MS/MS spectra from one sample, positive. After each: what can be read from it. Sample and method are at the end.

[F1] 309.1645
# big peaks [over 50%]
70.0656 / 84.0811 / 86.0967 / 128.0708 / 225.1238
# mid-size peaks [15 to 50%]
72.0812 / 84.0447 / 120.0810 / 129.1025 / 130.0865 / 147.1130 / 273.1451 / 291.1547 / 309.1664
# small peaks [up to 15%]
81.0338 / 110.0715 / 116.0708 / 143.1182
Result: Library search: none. No formula scored well. Losses from the precursor: H2O to 291.1547. Low-mass fragments fit 130.0865 C6H12NO2+, 129.1025 C6H13N2O+, 128.0708 C6H10NO2+, 120.0810 C8H10N+, 86.0967 C5H12N+, 84.0811 C5H10N+, 72.0812 C4H10N+, 70.0656 C4H8N+. Commonly read as 120.0810 (phenylalanine immonium), 86.0967 (leucine or isoleucine immonium), 84.0811 (lysine or pipecolate immonium), though other structures fit. Observed at 39 s.

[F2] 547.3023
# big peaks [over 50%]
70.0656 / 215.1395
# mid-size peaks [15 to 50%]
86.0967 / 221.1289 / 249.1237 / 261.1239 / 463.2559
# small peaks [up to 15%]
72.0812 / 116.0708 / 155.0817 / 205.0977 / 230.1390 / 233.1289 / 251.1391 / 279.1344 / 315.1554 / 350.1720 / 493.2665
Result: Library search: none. Formula candidates: C29H43N2O8+, score 0.60. If C29H43N2O8+: assigned ions: 261.1239 C14H17N2O3+, 215.1395 C10H19N2O3+, 70.0656 C4H8N+. Observed at 39 s.

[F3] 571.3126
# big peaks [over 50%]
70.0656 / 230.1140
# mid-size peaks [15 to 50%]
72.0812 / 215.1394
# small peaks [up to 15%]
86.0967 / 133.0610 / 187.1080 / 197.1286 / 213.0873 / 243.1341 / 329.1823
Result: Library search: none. No formula scored well. Low-mass fragments fit 86.0967 C5H12N+, 72.0812 C4H10N+, 70.0656 C4H8N+. Commonly read as 70.0656 (proline immonium), though other structures fit. Observed at 43 s.

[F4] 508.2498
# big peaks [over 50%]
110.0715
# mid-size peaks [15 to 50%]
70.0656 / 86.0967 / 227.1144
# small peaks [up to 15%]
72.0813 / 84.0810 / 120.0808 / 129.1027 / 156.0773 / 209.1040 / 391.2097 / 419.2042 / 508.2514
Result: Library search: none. No formula scored well. Low-mass fragments fit 129.1027 C6H13N2O+, 110.0715 C5H8N3+, 86.0967 C5H12N+, 72.0813 C4H10N+, 70.0656 C4H8N+. Commonly read as 110.0715 (histidine immonium), 86.0967 (leucine or isoleucine immonium), 70.0656 (proline immonium), though other structures fit. Observed at 47 s.

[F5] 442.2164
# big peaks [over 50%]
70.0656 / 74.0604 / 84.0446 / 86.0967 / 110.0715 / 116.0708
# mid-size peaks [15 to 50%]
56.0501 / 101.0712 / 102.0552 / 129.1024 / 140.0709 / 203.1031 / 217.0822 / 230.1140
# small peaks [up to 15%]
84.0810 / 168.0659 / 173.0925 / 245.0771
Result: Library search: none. No formula scored well. Low-mass fragments fit 140.0709 C7H10NO2+, 116.0708 C5H10NO2+, 110.0715 C5H8N3+, 102.0552 C4H8NO2+, 86.0967 C5H12N+, 84.0446 C4H6NO+, 74.0604 C3H8NO+, 70.0656 C4H8N+. Commonly read as 110.0715 (histidine immonium), 86.0967 (leucine or isoleucine immonium), 84.0446 (glutamate or glutamine fragment), though other structures fit. Observed at 49 s.

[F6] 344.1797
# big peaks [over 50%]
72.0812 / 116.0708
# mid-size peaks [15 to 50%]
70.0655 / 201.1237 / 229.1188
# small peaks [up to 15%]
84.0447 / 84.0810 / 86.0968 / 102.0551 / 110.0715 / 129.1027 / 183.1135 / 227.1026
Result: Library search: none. No formula scored well. Low-mass fragments fit 116.0708 C5H10NO2+, 102.0551 C4H8NO2+, 86.0968 C5H12N+, 72.0812 C4H10N+, 70.0655 C4H8N+. Commonly read as 70.0655 (proline immonium), though other structures fit. Observed at 63 s.

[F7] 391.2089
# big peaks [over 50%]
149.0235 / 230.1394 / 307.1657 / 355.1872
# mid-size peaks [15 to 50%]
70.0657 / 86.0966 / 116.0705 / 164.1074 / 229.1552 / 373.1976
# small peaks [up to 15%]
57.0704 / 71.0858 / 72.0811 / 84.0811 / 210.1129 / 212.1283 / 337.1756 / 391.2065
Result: Ion C17H31N2O8+, likely [M+H]+ of C17H30N2O8; structure open. Likely class: Carboxylic acids and derivatives. A better scan would help confirm this. Observed at 82 s.
Structure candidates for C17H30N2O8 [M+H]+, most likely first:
0.12 CC(C)CC(NCC(=O)C(O)C(O)C(O)CO)C(=O)N1CCCC1C(=O)O (in silico)
0.88 other

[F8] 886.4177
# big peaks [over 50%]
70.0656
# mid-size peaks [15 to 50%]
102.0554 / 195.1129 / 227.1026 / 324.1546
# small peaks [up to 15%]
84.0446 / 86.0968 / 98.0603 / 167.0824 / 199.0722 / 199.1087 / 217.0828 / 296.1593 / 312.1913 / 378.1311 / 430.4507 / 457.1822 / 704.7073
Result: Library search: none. No formula scored well. Low-mass fragments fit 102.0554 C4H8NO2+, 98.0603 C5H8NO+, 86.0968 C5H12N+, 84.0446 C4H6NO+, 70.0656 C4H8N+. Commonly read as 70.0656 (proline immonium), though other structures fit. Observed at 226 s.

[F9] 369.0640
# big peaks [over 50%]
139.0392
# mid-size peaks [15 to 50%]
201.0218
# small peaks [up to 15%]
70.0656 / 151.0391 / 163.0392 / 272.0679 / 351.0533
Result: Assigned ions: 201.0218 C8H9O4S+, 139.0392 C7H7O3+. Ion formula probably C16H17O8S+. Observed at 233 s.
Structure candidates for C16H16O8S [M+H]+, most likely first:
0.11 CS(=O)(=O)OC1Cc2c(O)cc(O)cc2OC1c1ccc(O)c(O)c1
0.89 other

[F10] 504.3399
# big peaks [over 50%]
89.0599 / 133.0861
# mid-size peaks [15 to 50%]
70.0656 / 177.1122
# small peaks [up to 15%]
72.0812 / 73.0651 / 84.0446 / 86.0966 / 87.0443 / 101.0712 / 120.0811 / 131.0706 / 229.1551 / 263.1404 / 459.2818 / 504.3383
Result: Fragment formulas: 177.1122 C8H17O4+, 133.0861 C6H13O3+, 89.0599 C4H9O2+. Tentatively CCOCCOCCOCCOCCOCCOCCOCCOCCOCCOCCO (C22H46O11, [M+NH4]+). Observed at 267 s.
Structure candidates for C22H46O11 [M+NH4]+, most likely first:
0.61 CCOCCOCCOCCOCCOCCOCCOCCOCCOCCOCCO
0.03 OCCOCCOCCOCCOCCCCOCCOCCOCCOCCOCCO
0.36 other

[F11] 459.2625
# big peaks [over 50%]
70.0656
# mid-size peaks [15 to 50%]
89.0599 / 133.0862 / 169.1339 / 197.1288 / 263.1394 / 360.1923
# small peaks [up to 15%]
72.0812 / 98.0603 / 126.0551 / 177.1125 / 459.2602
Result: Ion formula probably C24H35N4O5+. A better scan would help confirm this. Observed at 269 s.
Structure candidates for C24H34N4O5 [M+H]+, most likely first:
0.14 CC(C)C(N)C(=O)N1CCCC1C(=O)N1CCCC1C(=O)NC(Cc1ccccc1)C(=O)O (in silico)
0.86 other

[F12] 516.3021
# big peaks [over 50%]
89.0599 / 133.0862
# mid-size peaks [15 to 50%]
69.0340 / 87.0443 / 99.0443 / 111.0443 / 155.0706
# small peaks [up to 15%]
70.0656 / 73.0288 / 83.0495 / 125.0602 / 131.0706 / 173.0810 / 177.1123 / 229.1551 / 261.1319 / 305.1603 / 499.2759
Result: Main product ions: 133.0862 C6H13O3+, 99.0443 C5H7O2+, 89.0599 C4H9O2+. Ion formula probably C22H46NO12+. Observed at 272 s.
Structure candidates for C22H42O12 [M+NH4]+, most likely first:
0.28 OCCOCCOCCOCCOC1COC2C(OCCOCCOCCOCCO)COC12
0.06 O=C(CCCCC(=O)OCCOCCOCCOCCO)OCCOCCOCCOCCO
0.03 OCCOCCOCCOCCOCCOC1COC2C(OCCOCCOCCO)COC12 (in silico)
0.63 other

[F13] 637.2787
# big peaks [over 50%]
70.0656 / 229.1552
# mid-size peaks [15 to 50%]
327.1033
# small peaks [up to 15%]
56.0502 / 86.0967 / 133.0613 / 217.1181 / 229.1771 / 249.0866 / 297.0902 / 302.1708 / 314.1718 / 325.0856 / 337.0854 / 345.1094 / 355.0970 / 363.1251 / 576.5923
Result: Main product ions: 327.1033 C10H19N2O10+, 229.1552 C11H21N2O3+, 86.0967 C5H12N+, 70.0656 C4H8N+. Ion formula probably C26H45N4O12S+. Likely class: Carboxylic acids and derivatives. Observed at 274 s.

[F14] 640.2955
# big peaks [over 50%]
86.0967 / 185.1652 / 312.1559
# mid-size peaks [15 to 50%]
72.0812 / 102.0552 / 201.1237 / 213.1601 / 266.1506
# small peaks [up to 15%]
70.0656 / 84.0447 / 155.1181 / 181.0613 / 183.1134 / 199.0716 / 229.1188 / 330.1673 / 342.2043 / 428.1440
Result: Fragments: 312.1559 C14H22N3O5+, 266.1506 C13H20N3O3+, 213.1601 C11H21N2O2+, 201.1237 C9H17N2O3+, 185.1652 C10H21N2O+, 86.0967 C5H12N+. Ion C25H47N5O12P+, likely [M+H]+ of C25H46N5O12P; structure open. Observed at 275 s.

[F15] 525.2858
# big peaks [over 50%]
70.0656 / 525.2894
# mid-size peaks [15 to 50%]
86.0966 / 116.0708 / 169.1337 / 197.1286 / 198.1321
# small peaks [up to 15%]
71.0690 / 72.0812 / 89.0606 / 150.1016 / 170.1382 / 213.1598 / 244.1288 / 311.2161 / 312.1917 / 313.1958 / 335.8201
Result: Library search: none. No formula scored well. Low-mass fragments fit 169.1337 C9H17N2O+, 116.0708 C5H10NO2+, 86.0966 C5H12N+, 72.0812 C4H10N+, 70.0656 C4H8N+. Commonly read as 86.0966 (leucine or isoleucine immonium), 70.0656 (proline immonium), though other structures fit. Observed at 287 s.

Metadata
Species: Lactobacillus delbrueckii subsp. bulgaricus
Instrument: Q Exactive
Study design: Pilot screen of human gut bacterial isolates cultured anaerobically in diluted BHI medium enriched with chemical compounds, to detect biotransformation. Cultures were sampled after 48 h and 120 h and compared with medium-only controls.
This injection: method: C18 reverse phase, positive mode, Q Exactive; time: 48 h; extract: methanol-water (1:1); setting: anaerobic culture; medium: diluted BHI (5x) with added chemical compounds
Study: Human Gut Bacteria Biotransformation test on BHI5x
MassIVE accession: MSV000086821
